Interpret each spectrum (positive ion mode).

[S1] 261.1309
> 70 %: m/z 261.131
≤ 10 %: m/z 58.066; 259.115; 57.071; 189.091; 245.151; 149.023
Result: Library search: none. No confident formula. Fragments with one fitting formula: 58.066 C3H8N+, 57.071 C4H9+. Eluted at 1152 s.

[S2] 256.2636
> 70 %: m/z 256.263 [C16H34NO+ precursor]
10–30 %: m/z 74.097 [C4H12N+]
≤ 10 %: m/z 57.071 [C4H9+]; 89.060; 71.086 [C5H11+]; 85.102 [C6H13+]; 133.086; 75.101; 95.086 [C7H11+]
Result: [M+H]+ of C16H33NO; a weak lead is N,N-Diethyldodecanamide, CCCCCCCCCCCC(=O)N(CC)CC or something close to it. Class: Fatty Acyls. Eluted at 1154 s.
Ranked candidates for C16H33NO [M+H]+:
  0.51 N,N-Diethyldodecanamide, CCCCCCCCCCCC(=O)N(CC)CC
  0.49 none of these

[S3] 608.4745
> 70 %: m/z 227.201 [C14H27O2+]; 171.138 [C10H19O2+]
10–30 %: m/z 228.204; 172.141; 199.169 [C12H23O2+]
≤ 10 %: m/z 57.071
Result: Likely CCCCCCCCCCCC(=O)OCCOCCOCCOCCOCCOCCOC(=O)CCCCCCC or a close isomer (C32H62O9, [M+NH4]+). Class: Glycerolipids. Eluted at 1155 s.
Ranked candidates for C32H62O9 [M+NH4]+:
  0.75 CCCCCCCCCCCC(=O)OCCOCCOCCOCCOCCOCCOC(=O)CCCCCCC
  0.04 CCCCCCCCCCCC(=O)OCCOCCOCCOCCOCCOCCOC(=O)C(CC)CCCC
  0.21 none of these

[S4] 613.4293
> 70 %: m/z 613.428 [C32H62NaO9+ precursor]
≤ 10 %: m/z 413.251 [C20H38NaO7+]; 469.314 [C24H46NaO7+]; 414.255; 470.316
Result: Likely CCCCCCCCCCCC(=O)OCCOCCOCCOCCOCCOCCOC(=O)CCCCCCC or a close isomer (C32H62O9, [M+Na]+). Another ion of the same compound would help confirm this. Eluted at 1156 s.

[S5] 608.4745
> 70 %: m/z 171.138 [C10H19O2+]; 227.201 [C14H27O2+]
10–30 %: m/z 228.204; 172.141
≤ 10 %: m/z 199.169 [C12H23O2+]; 57.071; 229.207
Result: Likely CCCCCCCCCCCC(=O)OCCOCCOCCOCCOCCOCCOC(=O)CCCCCCC or a close isomer (C32H62O9, [M+NH4]+). Class: Glycerolipids. Eluted at 1156 s.
Ranked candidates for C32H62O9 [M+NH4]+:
  0.75 CCCCCCCCCCCC(=O)OCCOCCOCCOCCOCCOCCOC(=O)CCCCCCC
  0.04 CCCCCCCCCCCC(=O)OCCOCCOCCOCCOCCOCCOC(=O)C(CC)CCCC
  0.21 none of these

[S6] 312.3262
> 70 %: m/z 312.326 [C20H42NO+ precursor]
10–30 %: m/z 88.076 [C4H10NO+]
≤ 10 %: m/z 102.092 [C5H12NO+]; 57.071 [C4H9+]; 71.086 [C5H11+]; 270.279 [C17H36NO+ (C3H6 lost)]; 74.061 [C3H8NO+]; 69.071 [C5H9+]; 83.086 [C6H11+]; 116.108 [C6H14NO+]; 72.045 [C3H6NO+]; 310.309; 85.102 [C6H13+]; 97.102 [C7H13+]; 95.086 [C7H11+]; 81.071 [C6H9+]; 89.060; 74.097 [C4H12N+]; 271.167; 109.102 [C8H13+]; 130.123 [C7H16NO+]; 186.185 [C11H24NO+]; 100.076 [C5H10NO+]; 101.072; 59.050 [C3H7O+]; 158.154 [C9H20NO+]; 103.076; 55.055 [C4H7+]
Result: [M+H]+ of C20H41NO; a weak lead is Icosanamide, CCCCCCCCCCCCCCCCCCCC(N)=O or something close to it. Class: Fatty Acyls. Eluted at 1157 s.
Ranked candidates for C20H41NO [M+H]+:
  0.35 Icosanamide, CCCCCCCCCCCCCCCCCCCC(N)=O
  0.65 none of these

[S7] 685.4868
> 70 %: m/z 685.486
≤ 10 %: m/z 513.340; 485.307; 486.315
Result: Composition C36H70NaO10+; not identified further. Another ion of the same compound would help confirm this. Eluted at 1158 s.

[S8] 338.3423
> 70 %: m/z 83.086 [C6H11+]; 97.102 [C7H13+]; 69.071 [C5H9+]
30–70 %: m/z 95.086 [C7H11+]; 57.071 [C4H9+]; 81.071 [C6H9+]; 71.086 [C5H11+]; 135.117 [C10H15+]; 111.117 [C8H15+]; 121.102 [C9H13+]; 109.102 [C8H13+]; 100.076 [C5H10NO+]
10–30 %: m/z 114.092 [C6H12NO+]; 85.102 [C6H13+]; 149.133 [C11H17+]; 111.081 [C7H11O+]; 97.065 [C6H9O+]; 107.086 [C8H11+]; 67.055 [C5H7+]; 93.071 [C7H9+]; 55.055 [C4H7+]; 125.096 [C8H13O+]; 128.107 [C7H14NO+]; 123.117 [C9H15+]; 86.061 [C4H8NO+]; 163.148 [C12H19+]; 139.112 [C9H15O+]; 125.133 [C9H17+]
Result: C22H44NO+; most likely C22H43NO as [M+H]+. No structure assigned. Class: Fatty Acyls. Eluted at 1159 s.

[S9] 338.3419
> 70 %: m/z 83.086 [C6H11+]; 97.102 [C7H13+]; 69.071 [C5H9+]
30–70 %: m/z 95.086 [C7H11+]; 57.071 [C4H9+]; 81.071 [C6H9+]; 71.086 [C5H11+]; 111.117 [C8H15+]; 135.117 [C10H15+]; 109.102 [C8H13+]; 121.102 [C9H13+]; 100.076 [C5H10NO+]; 114.092 [C6H12NO+]
10–30 %: m/z 85.102 [C6H13+]; 149.133 [C11H17+]; 111.081 [C7H11O+]; 97.065 [C6H9O+]; 107.086 [C8H11+]; 67.055 [C5H7+]; 93.070 [C7H9+]; 55.055 [C4H7+]; 123.117 [C9H15+]; 125.096 [C8H13O+]; 128.107 [C7H14NO+]; 86.061 [C4H8NO+]; 163.148 [C12H19+]; 139.112 [C9H15O+]; 303.304
Result: C22H44NO+; most likely C22H43NO as [M+H]+. No structure assigned. Class: Fatty Acyls. Eluted at 1161 s.

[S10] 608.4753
> 70 %: m/z 227.201 [C14H27O2+]; 171.138 [C10H19O2+]
10–30 %: m/z 228.204; 172.141
≤ 10 %: m/z 57.071
Result: Likely CCCCCCCCCCCC(=O)OCCOCCOCCOCCOCCOCCOC(=O)CCCCCCC or a close isomer (C32H62O9, [M+NH4]+). Class: Glycerolipids. Eluted at 1162 s.
Ranked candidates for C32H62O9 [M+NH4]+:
  0.75 CCCCCCCCCCCC(=O)OCCOCCOCCOCCOCCOCCOC(=O)CCCCCCC
  0.04 CCCCCCCCCCCC(=O)OCCOCCOCCOCCOCCOCCOC(=O)C(CC)CCCC
  0.21 none of these

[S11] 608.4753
> 70 %: m/z 227.201 [C14H27O2+]; 171.138 [C10H19O2+]
10–30 %: m/z 228.204; 172.141
≤ 10 %: m/z 57.071
Result: Likely CCCCCCCCCCCC(=O)OCCOCCOCCOCCOCCOCCOC(=O)CCCCCCC or a close isomer (C32H62O9, [M+NH4]+). Class: Glycerolipids. Eluted at 1164 s.
Ranked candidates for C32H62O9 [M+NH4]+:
  0.75 CCCCCCCCCCCC(=O)OCCOCCOCCOCCOCCOCCOC(=O)CCCCCCC
  0.04 CCCCCCCCCCCC(=O)OCCOCCOCCOCCOCCOCCOC(=O)C(CC)CCCC
  0.21 none of these

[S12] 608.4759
> 70 %: m/z 227.201 [C14H27O2+]; 171.138 [C10H19O2+]
10–30 %: m/z 228.204; 172.141
≤ 10 %: m/z 57.071; 229.207
Result: Likely CCCCCCCCCCCC(=O)OCCOCCOCCOCCOCCOCCOC(=O)CCCCCCC or a close isomer (C32H62O9, [M+NH4]+). Class: Glycerolipids. Eluted at 1164 s.
Ranked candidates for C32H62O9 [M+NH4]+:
  0.75 CCCCCCCCCCCC(=O)OCCOCCOCCOCCOCCOCCOC(=O)CCCCCCC
  0.04 CCCCCCCCCCCC(=O)OCCOCCOCCOCCOCCOCCOC(=O)C(CC)CCCC
  0.21 none of these

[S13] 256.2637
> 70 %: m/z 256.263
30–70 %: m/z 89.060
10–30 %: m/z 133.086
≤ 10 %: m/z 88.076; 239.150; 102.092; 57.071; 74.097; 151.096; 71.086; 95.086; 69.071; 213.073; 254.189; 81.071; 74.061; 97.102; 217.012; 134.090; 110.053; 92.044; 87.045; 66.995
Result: Composition C16H34NO+; not identified further. Eluted at 1165 s.

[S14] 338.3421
> 70 %: m/z 298.310 [C19H40NO+ (C3H4 lost)]
30–70 %: m/z 83.086 [C6H11+]; 97.102 [C7H13+]; 69.071 [C5H9+]; 57.071 [C4H9+]; 71.086 [C5H11+]; 95.086 [C7H11+]
10–30 %: m/z 81.071 [C6H9+]; 299.314; 111.117 [C8H15+]; 135.117 [C10H15+]; 121.102 [C9H13+]; 109.102 [C8H13+]; 100.076 [C5H10NO+]; 114.092 [C6H12NO+]; 85.102 [C6H13+]; 149.133 [C11H17+]; 111.081 [C7H11O+]; 97.065 [C6H9O+]; 107.086 [C8H11+]; 93.070 [C7H9+]; 125.097 [C8H13O+]; 123.117 [C9H15+]; 55.055 [C4H7+]
≤ 10 %: m/z 67.055 [C5H7+]; 338.342 [C22H44NO+ precursor]; 163.148 [C12H19+]; 128.107 [C7H14NO+]
Result: Probably FA 22:1 amide, C22H43NO, as [M+H]+. Eluted at 1167 s.

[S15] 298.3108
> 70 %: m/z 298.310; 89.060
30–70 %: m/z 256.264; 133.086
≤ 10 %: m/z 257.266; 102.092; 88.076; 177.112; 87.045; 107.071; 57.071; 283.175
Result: Composition C19H40NO+; not identified further. A better scan would help confirm this. Eluted at 1167 s.

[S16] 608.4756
> 70 %: m/z 171.138 [C10H19O2+]; 227.201 [C14H27O2+]
10–30 %: m/z 228.204; 172.141
≤ 10 %: m/z 57.071
Result: Likely CCCCCCCCCCCC(=O)OCCOCCOCCOCCOCCOCCOC(=O)CCCCCCC or a close isomer (C32H62O9, [M+NH4]+). Class: Glycerolipids. Eluted at 1168 s.
Ranked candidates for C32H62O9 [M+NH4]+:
  0.75 CCCCCCCCCCCC(=O)OCCOCCOCCOCCOCCOCCOC(=O)CCCCCCC
  0.04 CCCCCCCCCCCC(=O)OCCOCCOCCOCCOCCOCCOC(=O)C(CC)CCCC
  0.21 none of these

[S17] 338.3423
> 70 %: m/z 298.310 [C19H40NO+ (C3H4 lost)]
10–30 %: m/z 83.086 [C6H11+]; 69.071 [C5H9+]; 97.102 [C7H13+]; 299.314; 95.086 [C7H11+]; 57.071 [C4H9+]; 71.086 [C5H11+]; 81.071 [C6H9+]; 111.117 [C8H15+]; 109.102 [C8H13+]; 135.117 [C10H15+]
≤ 10 %: m/z 121.102 [C9H13+]; 100.076 [C5H10NO+]; 114.092 [C6H12NO+]; 85.102 [C6H13+]; 111.081 [C7H11O+]; 149.133 [C11H17+]; 107.086 [C8H11+]; 97.065 [C6H9O+]; 67.055 [C5H7+]; 55.055 [C4H7+]; 123.117 [C9H15+]; 93.070 [C7H9+]; 338.342 [C22H44NO+ precursor]; 128.107 [C7H14NO+]; 125.096; 163.148
Result: Probably FA 22:1 amide, C22H43NO, as [M+H]+. Eluted at 1169 s.

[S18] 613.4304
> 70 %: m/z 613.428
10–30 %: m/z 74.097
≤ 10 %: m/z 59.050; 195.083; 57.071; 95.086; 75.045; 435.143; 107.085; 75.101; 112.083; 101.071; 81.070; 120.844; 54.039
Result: Tentative composition C32H62NaO9+. Another ion of the same compound would help confirm this. Eluted at 1171 s.

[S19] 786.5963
> 70 %: m/z 311.294 [C20H39O2+]
10–30 %: m/z 312.298; 89.060 [C4H9O2+]
≤ 10 %: m/z 133.086 [C6H13O3+]; 124.087; 95.086; 57.071; 87.044; 81.071; 59.050
Result: [M+NH4]+ of C40H80O13; a weak lead is CCCCCCCCCCCCCCCCCC(=O)OCCOCCOCCOCCOCCOCCOCCOCCOCCOCCOCCO or something close to it. Class: Fatty Acyls. Eluted at 1172 s.
Ranked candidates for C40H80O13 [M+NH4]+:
  0.68 CCCCCCCCCCCCCCCCCC(=O)OCCOCCOCCOCCOCCOCCOCCOCCOCCOCCOCCO
  0.32 none of these

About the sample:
Organism or sample type: Theonella swinhoei
Acquired on: Q Exactive
Run details: material: whole sponge; strain: yellow chemotype
Study: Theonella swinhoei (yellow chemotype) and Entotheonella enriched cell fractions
